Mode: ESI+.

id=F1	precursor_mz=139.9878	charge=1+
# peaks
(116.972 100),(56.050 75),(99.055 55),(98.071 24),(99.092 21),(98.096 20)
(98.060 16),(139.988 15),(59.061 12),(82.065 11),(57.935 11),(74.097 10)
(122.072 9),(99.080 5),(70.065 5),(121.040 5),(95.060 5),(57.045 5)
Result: Formula: undetermined. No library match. Eluted at 6.0 min.

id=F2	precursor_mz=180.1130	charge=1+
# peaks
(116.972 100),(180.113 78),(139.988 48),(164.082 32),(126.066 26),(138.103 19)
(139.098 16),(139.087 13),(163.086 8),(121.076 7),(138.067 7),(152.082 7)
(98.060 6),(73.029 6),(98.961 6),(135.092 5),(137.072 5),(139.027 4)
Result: Tentative composition C9H14N3O+. Eluted at 6.1 min.

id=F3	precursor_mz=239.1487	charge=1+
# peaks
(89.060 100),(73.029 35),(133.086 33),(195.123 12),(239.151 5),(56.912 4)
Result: [M+H]+ of C10H22O6, probably pentaethylene glycol, OCCOCCOCCOCCOCCO. Class: Organooxygen compounds. Estimated probability 0.87. Eluted at 6.1 min.
Structure candidates for C10H22O6 [M+H]+, most likely first: pentaethylene glycol, OCCOCCOCCOCCOCCO: 0.87 | not listed: 0.13
Annotated peaks: 73.029 = C3H5O2+ (C7H18O4 lost) | 89.060 = C4H9O2+ from *CCOCCO | 133.086 = C6H13O3+ from *CCOCCOCCO | 195.123 = C8H19O5+ (C2H4O lost) | 239.151 = C10H23O6+ precursor

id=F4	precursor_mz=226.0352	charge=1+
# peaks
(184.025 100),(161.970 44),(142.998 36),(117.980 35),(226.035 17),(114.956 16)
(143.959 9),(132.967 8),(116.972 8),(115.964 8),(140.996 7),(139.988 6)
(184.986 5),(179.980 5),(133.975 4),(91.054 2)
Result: Reads as inorganic or metal-containing ion. A better scan would help confirm this. Estimated probability 0.78. Eluted at 6.0 min.

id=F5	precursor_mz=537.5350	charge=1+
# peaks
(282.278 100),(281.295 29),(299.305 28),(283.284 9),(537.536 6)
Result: [M+H]+ of C34H68N2O2; a weak lead is N-[2-(hexadecanoylamino)ethyl]hexadecanamide, CCCCCCCCCCCCCCCC(=O)NCCNC(=O)CCCCCCCCCCCCCCC or something close to it. Class: Fatty Acyls. Estimated probability 0.68. Eluted at 6.1 min.
Structure candidates for C34H68N2O2 [M+H]+, most likely first: N-[2-(hexadecanoylamino)ethyl]hexadecanamide, CCCCCCCCCCCCCCCC(=O)NCCNC(=O)CCCCCCCCCCCCCCC: 0.68 | not listed: 0.32
Annotated peaks: 281.295 = C18H37N2+ | 282.278 = C18H36NO+ | 299.305 = C18H39N2O+ | 537.536 = C34H69N2O2+ precursor

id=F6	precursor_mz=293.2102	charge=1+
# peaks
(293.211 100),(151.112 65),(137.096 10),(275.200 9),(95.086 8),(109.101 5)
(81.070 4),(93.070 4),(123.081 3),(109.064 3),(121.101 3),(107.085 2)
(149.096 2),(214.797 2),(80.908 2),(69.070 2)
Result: The ion is C18H29O3+. A better scan would help confirm this. Estimated probability 0.94. Eluted at 6.1 min.
Annotated peaks: 81.070 = C6H9+ | 93.070 = C7H9+ | 95.086 = C7H11+ (C11H18O3 lost) | 109.064 = C7H9O+ (C11H20O2 lost) | 109.101 = C8H13+ (C10H16O3 lost) | 121.101 = C9H13+ (C9H16O3 lost) | 123.081 = C8H11O+ (C10H18O2 lost) | 137.096 = C9H13O+ (C9H16O2 lost) | 151.112 = C10H15O+ (C8H14O2 lost) | 275.200 = C18H27O2+ (H2O lost) | 293.211 = C18H29O3+ precursor

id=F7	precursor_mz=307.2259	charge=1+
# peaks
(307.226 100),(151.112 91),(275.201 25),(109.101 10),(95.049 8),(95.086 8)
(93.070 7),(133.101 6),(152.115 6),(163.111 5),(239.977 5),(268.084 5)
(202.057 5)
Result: Ion C19H31O3+, likely [M+H]+ of C19H30O3; structure open. Estimated probability 0.71. Eluted at 6.0 min.
Annotated peaks: 93.070 = C7H9+ | 95.049 = C6H7O+ | 95.086 = C7H11+ | 109.101 = C8H13+ (C11H18O3 lost) | 133.101 = C10H13+ (C9H18O3 lost) | 151.112 = C10H15O+ (C9H16O2 lost) | 163.111 = C11H15O+ (C8H16O2 lost) | 275.201 = C18H27O2+ (CH4O lost) | 307.226 = C19H31O3+ precursor

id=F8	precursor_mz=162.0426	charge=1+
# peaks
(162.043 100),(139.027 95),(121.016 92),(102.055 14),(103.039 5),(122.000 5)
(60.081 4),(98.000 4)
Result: Likely calcium adduct ion: CaC2H10N4O2+. Estimated probability 0.67. Eluted at 6.0 min.

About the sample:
Source given for the study: environmental samples
Acquired on: Q Exactive
Preparation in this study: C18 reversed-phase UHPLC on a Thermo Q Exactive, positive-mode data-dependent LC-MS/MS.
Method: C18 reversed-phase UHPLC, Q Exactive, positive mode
Dataset: EMP 500 Metabolomics
